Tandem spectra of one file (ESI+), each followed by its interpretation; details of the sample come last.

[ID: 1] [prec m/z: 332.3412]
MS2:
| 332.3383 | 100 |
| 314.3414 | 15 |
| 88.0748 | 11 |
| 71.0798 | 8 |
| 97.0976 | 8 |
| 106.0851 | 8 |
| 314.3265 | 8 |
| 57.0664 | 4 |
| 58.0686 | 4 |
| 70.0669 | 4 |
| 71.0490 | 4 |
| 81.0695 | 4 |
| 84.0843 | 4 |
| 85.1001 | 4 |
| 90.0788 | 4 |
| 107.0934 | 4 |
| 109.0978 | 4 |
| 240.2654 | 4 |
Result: Low-mass fragments fit 106.0851 C4H12NO2+, 88.0748 C4H10NO+, 85.1001 C6H13+. tR 46 s.

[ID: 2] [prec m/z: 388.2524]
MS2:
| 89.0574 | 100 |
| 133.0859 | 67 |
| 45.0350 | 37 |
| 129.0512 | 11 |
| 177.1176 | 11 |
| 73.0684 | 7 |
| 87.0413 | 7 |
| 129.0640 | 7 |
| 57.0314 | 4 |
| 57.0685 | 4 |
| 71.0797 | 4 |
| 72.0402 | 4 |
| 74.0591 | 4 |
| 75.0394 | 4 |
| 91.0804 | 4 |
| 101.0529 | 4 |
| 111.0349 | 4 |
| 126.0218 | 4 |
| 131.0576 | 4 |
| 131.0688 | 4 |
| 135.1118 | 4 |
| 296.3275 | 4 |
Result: Ion formula C16H38NO9+; adduct and structure open. A better scan would help confirm this. Much of the strong signal is not assigned to this ion. tR 44 s.

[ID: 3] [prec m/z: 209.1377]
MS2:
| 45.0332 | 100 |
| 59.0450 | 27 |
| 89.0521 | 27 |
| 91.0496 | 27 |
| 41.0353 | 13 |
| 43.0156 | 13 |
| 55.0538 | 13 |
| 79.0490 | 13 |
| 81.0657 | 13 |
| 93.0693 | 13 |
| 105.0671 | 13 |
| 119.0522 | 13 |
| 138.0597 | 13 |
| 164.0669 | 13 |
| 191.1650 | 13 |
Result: Tentatively COCCOCCOCCOCCO (C9H20O5, [M+H]+). Much of the strong signal is not assigned to this ion. tR 46 s.

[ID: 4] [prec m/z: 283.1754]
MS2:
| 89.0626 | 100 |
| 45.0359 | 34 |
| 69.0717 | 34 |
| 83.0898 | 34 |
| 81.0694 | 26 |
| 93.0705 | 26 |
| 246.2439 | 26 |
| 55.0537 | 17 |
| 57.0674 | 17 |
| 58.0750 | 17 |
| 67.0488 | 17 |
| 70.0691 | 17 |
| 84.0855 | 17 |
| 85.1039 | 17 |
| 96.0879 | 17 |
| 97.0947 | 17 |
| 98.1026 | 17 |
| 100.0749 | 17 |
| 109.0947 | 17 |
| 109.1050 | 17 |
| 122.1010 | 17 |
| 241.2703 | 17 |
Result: Ion formula C12H27O7+; adduct and structure open. A better scan would help confirm this. Much of the strong signal is not assigned to this ion. The spectrum may be mixed. tR 45 s.

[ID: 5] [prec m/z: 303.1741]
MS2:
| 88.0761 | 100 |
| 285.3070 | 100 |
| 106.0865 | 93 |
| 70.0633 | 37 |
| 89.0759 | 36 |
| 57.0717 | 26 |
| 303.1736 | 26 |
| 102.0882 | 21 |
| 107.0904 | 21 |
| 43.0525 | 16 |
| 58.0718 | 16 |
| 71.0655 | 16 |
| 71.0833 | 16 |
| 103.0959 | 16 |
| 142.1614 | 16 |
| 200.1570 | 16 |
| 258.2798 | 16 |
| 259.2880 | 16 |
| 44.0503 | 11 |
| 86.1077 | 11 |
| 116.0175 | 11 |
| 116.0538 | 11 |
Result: Low-mass fragments fit 106.0865 C4H12NO2+, 88.0761 C4H10NO+, 44.0503 C2H6N+. The spectrum may be mixed. tR 44 s.

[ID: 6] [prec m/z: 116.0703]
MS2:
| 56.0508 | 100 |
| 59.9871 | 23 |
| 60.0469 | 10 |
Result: Ion C5H10NO2+, likely [M+H]+ of C5H9NO2; structure open. Estimated probability 0.72. tR 47 s.
Assigned peaks: 56.0508 = C3H6N+ loss of C2H4O2

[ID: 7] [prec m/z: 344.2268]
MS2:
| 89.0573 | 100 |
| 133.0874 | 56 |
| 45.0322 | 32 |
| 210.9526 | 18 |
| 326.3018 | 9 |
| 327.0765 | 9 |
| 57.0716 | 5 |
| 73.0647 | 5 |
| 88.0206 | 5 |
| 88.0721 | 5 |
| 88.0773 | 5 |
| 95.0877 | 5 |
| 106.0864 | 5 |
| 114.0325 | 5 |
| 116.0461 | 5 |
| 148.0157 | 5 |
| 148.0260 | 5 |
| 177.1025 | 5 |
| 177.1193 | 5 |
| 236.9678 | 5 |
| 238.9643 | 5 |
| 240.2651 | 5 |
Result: Ion formula C14H34NO8+; adduct and structure open. A better scan would help confirm this. tR 45 s.

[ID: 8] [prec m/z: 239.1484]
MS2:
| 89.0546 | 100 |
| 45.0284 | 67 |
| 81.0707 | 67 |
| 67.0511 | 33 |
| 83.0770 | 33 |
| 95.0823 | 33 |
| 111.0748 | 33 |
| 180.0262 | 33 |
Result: Ion formula C10H23O6+; adduct and structure open. A better scan would help confirm this. Much of the strong signal is not assigned to this ion. tR 45 s.

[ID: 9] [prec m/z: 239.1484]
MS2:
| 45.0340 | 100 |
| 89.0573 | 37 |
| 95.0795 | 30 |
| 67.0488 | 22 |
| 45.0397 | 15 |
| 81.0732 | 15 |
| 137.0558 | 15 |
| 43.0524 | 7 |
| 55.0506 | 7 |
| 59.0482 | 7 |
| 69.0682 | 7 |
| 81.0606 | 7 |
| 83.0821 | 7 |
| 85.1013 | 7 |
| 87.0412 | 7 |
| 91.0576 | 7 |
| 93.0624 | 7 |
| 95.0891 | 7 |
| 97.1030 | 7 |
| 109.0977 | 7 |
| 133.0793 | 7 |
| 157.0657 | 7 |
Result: Tentative composition C10H23O6+. Much of the strong signal is not assigned to this ion. tR 47 s.

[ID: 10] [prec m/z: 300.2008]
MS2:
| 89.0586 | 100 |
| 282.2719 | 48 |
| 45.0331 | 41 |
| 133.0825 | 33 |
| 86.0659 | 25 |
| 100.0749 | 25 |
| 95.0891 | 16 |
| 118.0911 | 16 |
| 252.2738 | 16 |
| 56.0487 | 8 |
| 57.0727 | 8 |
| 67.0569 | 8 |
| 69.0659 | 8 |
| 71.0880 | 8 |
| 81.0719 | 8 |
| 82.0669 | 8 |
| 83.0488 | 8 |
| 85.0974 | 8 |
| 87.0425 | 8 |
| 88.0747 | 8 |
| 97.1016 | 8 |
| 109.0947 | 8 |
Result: Tentative composition C12H30NO7+. A better scan would help confirm this. Estimated probability 0.89. tR 45 s.
Assigned peaks: 45.0331 = C2H5O+; 83.0488 = C5H7O+; 87.0425 = C4H7O2+; 89.0586 = C4H9O2+; 97.1016 = C7H13+

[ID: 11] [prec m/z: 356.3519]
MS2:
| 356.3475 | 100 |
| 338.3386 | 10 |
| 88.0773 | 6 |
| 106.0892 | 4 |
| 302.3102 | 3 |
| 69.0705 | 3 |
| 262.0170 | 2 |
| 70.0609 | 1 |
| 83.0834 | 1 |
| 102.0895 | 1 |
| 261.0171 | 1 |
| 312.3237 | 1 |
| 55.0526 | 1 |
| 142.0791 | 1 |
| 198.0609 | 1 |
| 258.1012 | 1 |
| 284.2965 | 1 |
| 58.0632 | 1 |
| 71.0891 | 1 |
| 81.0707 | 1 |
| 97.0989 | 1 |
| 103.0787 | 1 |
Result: Low-mass fragments fit 81.0707 C6H9+, 69.0705 C5H9+, 55.0526 C4H7+. tR 45 s.

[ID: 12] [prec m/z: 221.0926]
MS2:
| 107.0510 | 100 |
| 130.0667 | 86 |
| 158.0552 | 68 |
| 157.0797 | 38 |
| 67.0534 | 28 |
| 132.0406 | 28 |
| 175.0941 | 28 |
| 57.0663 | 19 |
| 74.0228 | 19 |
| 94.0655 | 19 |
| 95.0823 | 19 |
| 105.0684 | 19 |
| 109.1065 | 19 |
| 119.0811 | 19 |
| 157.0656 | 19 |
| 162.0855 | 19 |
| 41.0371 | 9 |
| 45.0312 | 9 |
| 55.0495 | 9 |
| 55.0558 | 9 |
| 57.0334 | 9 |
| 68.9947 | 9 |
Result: Ion formula C11H13N2O3+; adduct and structure open. A better scan would help confirm this. Much of the strong signal is not assigned to this ion. The spectrum may be mixed. tR 45 s.

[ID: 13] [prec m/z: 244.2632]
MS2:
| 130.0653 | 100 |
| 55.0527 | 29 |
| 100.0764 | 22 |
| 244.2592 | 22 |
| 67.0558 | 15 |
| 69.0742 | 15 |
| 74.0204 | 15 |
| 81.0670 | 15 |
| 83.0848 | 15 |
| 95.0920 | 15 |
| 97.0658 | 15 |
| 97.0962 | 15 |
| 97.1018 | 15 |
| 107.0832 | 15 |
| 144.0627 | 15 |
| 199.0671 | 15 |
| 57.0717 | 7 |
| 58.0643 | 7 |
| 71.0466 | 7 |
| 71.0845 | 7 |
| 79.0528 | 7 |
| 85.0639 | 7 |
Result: Tentative composition C15H34NO+. The spectrum may be mixed. tR 46 s.

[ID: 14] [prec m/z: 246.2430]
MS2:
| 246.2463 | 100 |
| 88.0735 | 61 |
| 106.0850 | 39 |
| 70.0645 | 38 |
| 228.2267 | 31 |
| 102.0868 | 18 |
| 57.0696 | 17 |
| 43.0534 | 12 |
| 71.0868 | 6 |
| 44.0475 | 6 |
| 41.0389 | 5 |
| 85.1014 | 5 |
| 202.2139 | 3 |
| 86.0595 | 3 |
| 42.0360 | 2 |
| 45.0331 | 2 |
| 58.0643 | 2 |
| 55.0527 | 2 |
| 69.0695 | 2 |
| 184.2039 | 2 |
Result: Low-mass fragments fit 106.0850 C4H12NO2+, 85.1014 C6H13+, 71.0868 C5H11+, 57.0696 C4H9+, 43.0534 C3H7+, 41.0389 C3H5+. tR 44 s.

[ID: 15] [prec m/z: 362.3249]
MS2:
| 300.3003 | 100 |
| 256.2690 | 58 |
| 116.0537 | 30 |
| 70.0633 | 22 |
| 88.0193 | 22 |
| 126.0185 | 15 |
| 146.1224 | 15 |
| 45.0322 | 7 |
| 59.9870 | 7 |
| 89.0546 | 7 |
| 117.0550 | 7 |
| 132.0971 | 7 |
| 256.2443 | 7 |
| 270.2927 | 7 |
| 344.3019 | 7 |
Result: Low-mass fragments fit 126.0185 C5H4NO3+, 45.0322 C2H5O+. tR 45 s.

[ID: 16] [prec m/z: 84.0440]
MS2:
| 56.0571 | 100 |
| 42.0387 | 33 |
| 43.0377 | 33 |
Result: Ion formula C4H6NO+; adduct and structure open. A better scan would help confirm this. Much of the strong signal is not assigned to this ion. tR 44 s.

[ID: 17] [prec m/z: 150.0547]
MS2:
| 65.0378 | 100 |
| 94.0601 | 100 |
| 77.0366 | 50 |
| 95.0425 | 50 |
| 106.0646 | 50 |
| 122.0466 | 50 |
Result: Ion formula C8H8NO2+; adduct and structure open. Much of the strong signal is not assigned to this ion. tR 45 s.

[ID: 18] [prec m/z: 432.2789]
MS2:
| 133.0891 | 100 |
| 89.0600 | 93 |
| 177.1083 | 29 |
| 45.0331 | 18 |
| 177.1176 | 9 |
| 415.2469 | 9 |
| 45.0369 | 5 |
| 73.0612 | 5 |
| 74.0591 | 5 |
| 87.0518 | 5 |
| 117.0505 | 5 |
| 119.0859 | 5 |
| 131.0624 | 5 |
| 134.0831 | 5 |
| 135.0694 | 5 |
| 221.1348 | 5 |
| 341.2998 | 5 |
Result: Ion formula C18H42NO10+; adduct and structure open. A better scan would help confirm this. Estimated probability 0.97. tR 44 s.
Assigned peaks: 45.0331 = C2H5O+; 89.0600 = C4H9O2+; 119.0859 = C9H11+

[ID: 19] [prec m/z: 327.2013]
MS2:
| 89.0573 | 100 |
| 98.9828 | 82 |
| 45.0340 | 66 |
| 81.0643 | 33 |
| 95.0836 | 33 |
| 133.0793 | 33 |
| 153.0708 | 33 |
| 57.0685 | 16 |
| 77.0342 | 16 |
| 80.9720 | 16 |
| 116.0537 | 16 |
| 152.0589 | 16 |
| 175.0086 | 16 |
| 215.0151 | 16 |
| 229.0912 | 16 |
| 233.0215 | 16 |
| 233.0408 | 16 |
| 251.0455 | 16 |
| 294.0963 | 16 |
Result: Ion formula C14H31O8+; adduct and structure open. A better scan would help confirm this. Much of the strong signal is not assigned to this ion. tR 45 s.

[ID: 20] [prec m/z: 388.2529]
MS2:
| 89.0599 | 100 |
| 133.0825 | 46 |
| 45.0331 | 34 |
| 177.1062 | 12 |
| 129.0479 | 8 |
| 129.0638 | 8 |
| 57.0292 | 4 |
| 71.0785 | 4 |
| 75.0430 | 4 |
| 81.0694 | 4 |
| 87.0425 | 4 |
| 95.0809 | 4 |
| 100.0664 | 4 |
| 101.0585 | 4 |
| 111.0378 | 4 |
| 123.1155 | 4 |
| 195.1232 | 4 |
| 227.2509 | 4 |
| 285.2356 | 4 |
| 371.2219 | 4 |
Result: [M+NH4]+ of C16H34O9, probably Octaethylene glycol, OCCOCCOCCOCCOCCOCCOCCOCCO. Class: Organooxygen compounds. A better scan would help confirm this. Estimated probability 0.85. tR 45 s.
Possible structures for C16H34O9 [M+NH4]+ (probability): 85% Octaethylene glycol, OCCOCCOCCOCCOCCOCCOCCOCCO; 15% something else
Assigned peaks: 45.0331 = C2H5O+; 89.0599 = C4H9O2+

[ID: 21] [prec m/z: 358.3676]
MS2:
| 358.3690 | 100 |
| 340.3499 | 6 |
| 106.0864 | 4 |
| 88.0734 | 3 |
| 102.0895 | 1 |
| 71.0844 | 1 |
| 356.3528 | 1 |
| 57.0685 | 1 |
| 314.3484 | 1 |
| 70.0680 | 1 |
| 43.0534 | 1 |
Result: Ion formula C22H48NO2+; adduct and structure open. A better scan would help confirm this. tR 45 s.

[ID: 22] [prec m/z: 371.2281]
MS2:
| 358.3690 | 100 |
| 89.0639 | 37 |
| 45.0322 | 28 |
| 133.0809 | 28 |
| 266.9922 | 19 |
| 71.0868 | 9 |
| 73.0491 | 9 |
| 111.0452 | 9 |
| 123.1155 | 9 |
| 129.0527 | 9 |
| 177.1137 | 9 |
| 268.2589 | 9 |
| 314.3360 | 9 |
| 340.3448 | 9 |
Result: Tentative composition C16H35O9+. This ion alone may not settle the call. Much of the strong signal is not assigned to this ion. tR 45 s.

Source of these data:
Organism or sample type: Homo sapiens
MS platform: ABI Sciex 6600 TripleTOF
Material: Cultured cells
Strain: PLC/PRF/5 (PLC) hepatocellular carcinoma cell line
Genotype: wild type
This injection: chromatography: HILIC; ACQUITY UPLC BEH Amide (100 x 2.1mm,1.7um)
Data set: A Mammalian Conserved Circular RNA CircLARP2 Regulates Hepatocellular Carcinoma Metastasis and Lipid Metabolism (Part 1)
